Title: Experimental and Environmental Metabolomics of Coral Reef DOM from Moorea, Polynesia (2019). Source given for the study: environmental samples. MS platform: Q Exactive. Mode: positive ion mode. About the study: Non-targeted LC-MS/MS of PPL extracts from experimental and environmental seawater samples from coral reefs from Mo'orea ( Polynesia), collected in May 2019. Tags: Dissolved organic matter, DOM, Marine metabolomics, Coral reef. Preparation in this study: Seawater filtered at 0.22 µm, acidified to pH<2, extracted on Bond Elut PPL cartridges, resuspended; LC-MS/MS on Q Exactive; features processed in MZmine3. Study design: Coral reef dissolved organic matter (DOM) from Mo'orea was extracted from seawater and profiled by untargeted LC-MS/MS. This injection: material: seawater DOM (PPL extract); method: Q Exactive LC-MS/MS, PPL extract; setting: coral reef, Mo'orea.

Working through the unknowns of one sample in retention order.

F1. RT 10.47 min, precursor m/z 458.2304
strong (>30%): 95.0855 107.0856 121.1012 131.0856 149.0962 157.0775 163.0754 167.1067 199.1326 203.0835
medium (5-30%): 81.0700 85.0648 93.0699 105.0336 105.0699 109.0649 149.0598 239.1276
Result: By mass alone: 167.1067 C10H15O2+, 149.0962 C10H13O+, 131.0856 C10H11+, 121.1012 C9H13+, 107.0856 C8H11+, 95.0855 C7H11+, 93.0699 C7H9+, 85.0648 C5H9O+. Formula candidates: C22H37NO7P+ (score 0.42, explains 100%).

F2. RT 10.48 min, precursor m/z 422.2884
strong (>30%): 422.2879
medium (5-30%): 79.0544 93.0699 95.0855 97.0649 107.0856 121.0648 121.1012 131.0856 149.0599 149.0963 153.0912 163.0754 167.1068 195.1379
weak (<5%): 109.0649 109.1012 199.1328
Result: By mass alone: 167.1068 C10H15O2+, 153.0912 C9H13O2+, 149.0963 C10H13O+, 131.0856 C10H11+, 121.1012 C9H13+, 121.0648 C8H9O+, 107.0856 C8H11+, 93.0699 C7H9+. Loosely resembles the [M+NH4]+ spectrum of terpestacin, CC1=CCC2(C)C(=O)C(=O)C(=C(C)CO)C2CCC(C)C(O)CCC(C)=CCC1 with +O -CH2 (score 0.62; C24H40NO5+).

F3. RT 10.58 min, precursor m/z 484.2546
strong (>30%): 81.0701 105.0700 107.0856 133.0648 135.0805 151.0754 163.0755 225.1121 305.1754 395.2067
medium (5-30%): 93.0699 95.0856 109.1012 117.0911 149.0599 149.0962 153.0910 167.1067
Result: Assigned ions: 305.1754 C18H25O4+, 225.1121 C12H17O4+, 163.0755 C10H11O2+, 151.0754 C9H11O2+, 135.0805 C9H11O+, 81.0701 C6H9+. Tentative composition C24H38NO9+. (p = 0.54)

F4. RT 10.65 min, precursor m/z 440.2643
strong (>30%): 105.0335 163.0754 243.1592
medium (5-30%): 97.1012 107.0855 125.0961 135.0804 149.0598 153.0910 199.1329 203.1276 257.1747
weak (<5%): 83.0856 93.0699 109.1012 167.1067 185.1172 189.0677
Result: Ion C23H38NO7+, likely [M+NH4]+ of C23H34O7; structure open. (p = 0.89)

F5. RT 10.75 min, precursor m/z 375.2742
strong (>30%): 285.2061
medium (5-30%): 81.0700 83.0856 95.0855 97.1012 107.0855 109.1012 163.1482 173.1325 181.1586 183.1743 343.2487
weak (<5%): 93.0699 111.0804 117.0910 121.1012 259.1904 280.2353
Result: Tentative composition C20H39O6+. (p = 0.80)

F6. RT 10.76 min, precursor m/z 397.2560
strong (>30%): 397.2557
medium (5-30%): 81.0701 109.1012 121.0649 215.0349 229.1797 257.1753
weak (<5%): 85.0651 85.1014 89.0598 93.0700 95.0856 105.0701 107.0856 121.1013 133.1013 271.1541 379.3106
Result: Tentative composition C20H38NaO6+. This ion alone may not settle the call. (p = 0.78)

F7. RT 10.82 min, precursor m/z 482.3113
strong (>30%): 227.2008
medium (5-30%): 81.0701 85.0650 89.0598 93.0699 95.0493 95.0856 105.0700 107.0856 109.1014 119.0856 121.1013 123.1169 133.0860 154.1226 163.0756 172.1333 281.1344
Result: Tentative composition C26H44NO7+. This ion alone may not settle the call. (p = 0.73)

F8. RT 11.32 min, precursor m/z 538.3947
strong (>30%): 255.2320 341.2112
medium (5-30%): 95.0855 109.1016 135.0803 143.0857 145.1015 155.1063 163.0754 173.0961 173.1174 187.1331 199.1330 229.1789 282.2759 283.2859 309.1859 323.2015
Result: Tentative composition C27H56NO9+. This ion alone may not settle the call. (p = 0.63)

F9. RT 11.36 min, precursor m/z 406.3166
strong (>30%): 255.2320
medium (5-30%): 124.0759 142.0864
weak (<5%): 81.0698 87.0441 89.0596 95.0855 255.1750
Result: Tentative composition C21H44NO6+. This spectrum alone may not be enough to confirm it. (p = 0.52)

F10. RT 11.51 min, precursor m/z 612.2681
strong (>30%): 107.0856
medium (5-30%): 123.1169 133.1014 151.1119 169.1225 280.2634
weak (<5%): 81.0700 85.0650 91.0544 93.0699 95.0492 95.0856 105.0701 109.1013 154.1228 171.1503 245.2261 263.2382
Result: Formula candidates: C33H39N3NaO7+ (score 0.71, explains 94%). Top candidate: [M+Na]+ of C33H39N3O7. Under C33H39N3NaO7+: fragment formulas: 151.1119 C10H15O+, 107.0856 C8H11+.
